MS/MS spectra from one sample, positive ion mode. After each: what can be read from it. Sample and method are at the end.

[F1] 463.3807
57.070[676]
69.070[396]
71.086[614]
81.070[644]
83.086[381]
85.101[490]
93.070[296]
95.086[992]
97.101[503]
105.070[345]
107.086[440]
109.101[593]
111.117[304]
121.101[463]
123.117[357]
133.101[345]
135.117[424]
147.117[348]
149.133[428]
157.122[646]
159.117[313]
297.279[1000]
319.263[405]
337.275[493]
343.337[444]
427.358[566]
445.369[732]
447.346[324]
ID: Likely formula C29H50O4 ([M+H]+, ion C29H51O4+). A better scan would help confirm this. Observed at 327 s.
Candidates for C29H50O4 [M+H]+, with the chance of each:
  CCC(CCC(C)C1CCC2C3COC(=O)C4CC(O)C(O)CC4(C)C3CCC12C)C(C)C 0.19
  5alpha,6beta-dihydroxycholestan-3beta-yl acetate, CC(=O)OC1CCC2(C)C3CCC4(C)C(C(C)CCCC(C)C)CCC4C3CC(O)C2(O)C1 0.13
  CC(=O)C12OC(C)(CCCC(C)CCCC(C)CCCC(C)C)CCC1(O)C(=O)C(C)=C2C 0.04
  COC(=O)CC1CCC2C(CCC3(C)C(C(C)CCCC(C)C)CCC23)C1(C)CC(=O)OC 0.04
  CC(=O)OC1CC2C3CCC(C(C)CCCC(C)C)C3(C)CCC2C2(C)CCC(O)CC12O 0.03
  not listed 0.57
Assigned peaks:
  57.070 C4H9+
  69.070 C5H9+
  71.086 C5H11+
  81.070 C6H9+
  83.086 C6H11+
  85.101 C6H13+
  93.070 C7H9+
  95.086 C7H11+
  97.101 C7H13+
  105.070 C8H9+
  107.086 C8H11+
  109.101 C8H13+
  111.117 C8H15+
  121.101 C9H13+
  123.117 C9H15+
  133.101 C10H13+
  135.117 C10H15+
  147.117 C11H15+
  149.133 C11H17+
  157.122 C9H17O2+
  159.117 C12H15+
  297.279 C19H37O2+
  319.263 C21H35O2+
  337.275 C21H37O3+
  343.337 C25H43+
  427.358 C29H47O2+
  445.369 C29H49O3+
  447.346 C28H47O4+

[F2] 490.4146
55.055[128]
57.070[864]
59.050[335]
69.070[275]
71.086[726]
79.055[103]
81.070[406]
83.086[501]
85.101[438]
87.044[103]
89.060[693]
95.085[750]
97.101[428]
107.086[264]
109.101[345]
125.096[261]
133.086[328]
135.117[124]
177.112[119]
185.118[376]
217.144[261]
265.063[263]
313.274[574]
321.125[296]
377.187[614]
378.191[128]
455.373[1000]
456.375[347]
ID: Tentative composition C27H56NO6+. Observed at 325 s.
Assigned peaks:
  55.055 C4H7+
  57.070 C4H9+
  59.050 C3H7O+
  69.070 C5H9+
  71.086 C5H11+
  79.055 C6H7+
  81.070 C6H9+
  83.086 C6H11+
  85.101 C6H13+
  87.044 C4H7O2+
  95.085 C7H11+
  97.101 C7H13+
  107.086 C8H11+
  109.101 C8H13+
  125.096 C8H13O+
  135.117 C10H15+
  185.118 C10H17O3+
  217.144 C11H21O4+
  313.274 C19H37O3+
  455.373 C27H51O5+

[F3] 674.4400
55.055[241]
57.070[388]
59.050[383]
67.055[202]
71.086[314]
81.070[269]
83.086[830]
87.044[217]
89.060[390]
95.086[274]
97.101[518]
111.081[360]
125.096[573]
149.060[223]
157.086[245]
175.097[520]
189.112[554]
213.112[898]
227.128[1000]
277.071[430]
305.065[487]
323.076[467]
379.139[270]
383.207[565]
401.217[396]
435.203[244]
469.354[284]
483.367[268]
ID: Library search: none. Candidate ion formulas, none certain: C35H65NO9P+ 0.18. Low-mass fragments fit 97.101 C7H13+, 95.086 C7H11+, 89.060 C4H9O2+, 87.044 C4H7O2+, 83.086 C6H11+, 81.070 C6H9+, 71.086 C5H11+, 67.055 C5H7+, 59.050 C3H7O+, 57.070 C4H9+, 55.055 C4H7+. Commonly read as 89.060 (polyethylene glycol unit), though other structures fit. Observed at 327 s.

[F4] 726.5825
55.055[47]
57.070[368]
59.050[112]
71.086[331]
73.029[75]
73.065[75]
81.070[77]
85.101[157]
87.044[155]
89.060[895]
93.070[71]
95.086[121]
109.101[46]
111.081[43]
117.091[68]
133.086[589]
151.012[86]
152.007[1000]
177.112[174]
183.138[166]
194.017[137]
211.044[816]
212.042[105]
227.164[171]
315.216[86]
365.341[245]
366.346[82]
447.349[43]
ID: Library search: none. Formula: undetermined. Low-mass fragments fit 95.086 C7H11+, 93.070 C7H9+, 89.060 C4H9O2+, 87.044 C4H7O2+, 85.101 C6H13+, 81.070 C6H9+, 73.029 C3H5O2+, 71.086 C5H11+, 59.050 C3H7O+, 57.070 C4H9+. Commonly read as 89.060 (polyethylene glycol unit), though other structures fit. Observed at 326 s.

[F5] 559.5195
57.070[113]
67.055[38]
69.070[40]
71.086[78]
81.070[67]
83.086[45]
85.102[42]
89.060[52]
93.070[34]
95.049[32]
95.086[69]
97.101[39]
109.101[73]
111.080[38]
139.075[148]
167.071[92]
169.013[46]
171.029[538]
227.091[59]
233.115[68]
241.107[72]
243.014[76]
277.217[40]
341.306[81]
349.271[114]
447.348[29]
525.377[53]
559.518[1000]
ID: Tentative composition C34H68N2NaO2+. This ion alone may not settle the call. Observed at 324 s.

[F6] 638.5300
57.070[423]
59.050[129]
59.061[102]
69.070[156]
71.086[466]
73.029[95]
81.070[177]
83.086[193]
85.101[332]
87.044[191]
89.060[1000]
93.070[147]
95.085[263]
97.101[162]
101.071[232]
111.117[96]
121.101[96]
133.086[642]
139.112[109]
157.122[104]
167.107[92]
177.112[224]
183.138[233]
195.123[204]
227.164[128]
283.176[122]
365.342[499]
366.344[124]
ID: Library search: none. Formula: undetermined. Low-mass fragments fit 121.101 C9H13+, 111.117 C8H15+, 101.071 C4H9N2O+, 97.101 C7H13+, 95.085 C7H11+, 93.070 C7H9+, 89.060 C4H9O2+, 87.044 C4H7O2+, 85.101 C6H13+, 83.086 C6H11+, 81.070 C6H9+, 73.029 C3H5O2+, 71.086 C5H11+, 69.070 C5H9+, 59.061 C2H7N2+, 59.050 C3H7O+, 57.070 C4H9+. Commonly read as 89.060 (polyethylene glycol unit), though other structures fit. Observed at 328 s.

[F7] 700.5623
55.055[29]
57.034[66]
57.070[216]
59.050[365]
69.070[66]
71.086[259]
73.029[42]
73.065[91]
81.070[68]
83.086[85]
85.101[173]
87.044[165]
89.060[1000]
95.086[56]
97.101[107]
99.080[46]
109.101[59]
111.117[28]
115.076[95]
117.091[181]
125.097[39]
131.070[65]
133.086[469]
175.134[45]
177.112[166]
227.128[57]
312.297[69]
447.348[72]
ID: Tentative composition C36H78NO11+. Likely class: Organooxygen compounds. Observed at 328 s.
Candidates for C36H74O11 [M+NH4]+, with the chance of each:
  CCCCCCCCCCCCCCCCOCCOCCOCCOCCOCCOCCOCCOCCOCCOCCO 0.04
  CCCCCCCCCCCCOCC(C)OCC(C)OCC(C)OCC(C)OCCOCCOCCOCCOCCOCCO 0.04
  CCCCCCCCCCCCCCOCC(C)OCC(C)OCCOCCOCCOCCOCCOCCOCCOCCO (in silico) 0.03
  not listed 0.89
Assigned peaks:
  57.034 C3H5O+
  57.070 C4H9+
  59.050 C3H7O+
  69.070 C5H9+
  71.086 C5H11+
  73.029 C3H5O2+
  73.065 C4H9O+
  81.070 C6H9+
  83.086 C6H11+
  85.101 C6H13+
  87.044 C4H7O2+
  89.060 C4H9O2+
  95.086 C7H11+
  97.101 C7H13+
  99.080 C6H11O+
  109.101 C8H13+
  115.076 C6H11O2+
  117.091 C6H13O2+
  131.070 C6H11O3+
  133.086 C6H13O3+
  175.134 C9H19O3+
  177.112 C8H17O4+
  227.128 C12H19O4+

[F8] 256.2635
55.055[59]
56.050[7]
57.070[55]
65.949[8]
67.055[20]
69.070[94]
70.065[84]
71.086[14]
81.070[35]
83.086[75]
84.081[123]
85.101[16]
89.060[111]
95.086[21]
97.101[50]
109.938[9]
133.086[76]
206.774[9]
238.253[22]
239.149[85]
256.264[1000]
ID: Likely formula C16H33NO ([M+H]+, ion C16H34NO+). Observed at 326 s.
Assigned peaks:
  55.055 C4H7+
  56.050 C3H6N+
  57.070 C4H9+
  67.055 C5H7+
  69.070 C5H9+
  70.065 C4H8N+
  71.086 C5H11+
  81.070 C6H9+
  83.086 C6H11+
  84.081 C5H10N+
  85.101 C6H13+
  95.086 C7H11+
  97.101 C7H13+
  238.253 C16H32N+
  256.264 precursor

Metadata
Source: Homo sapiens
Instrument: Q Exactive
Time: day 3
Material: oral cavity swab
Extract: ethanol-water (9:1)
Method: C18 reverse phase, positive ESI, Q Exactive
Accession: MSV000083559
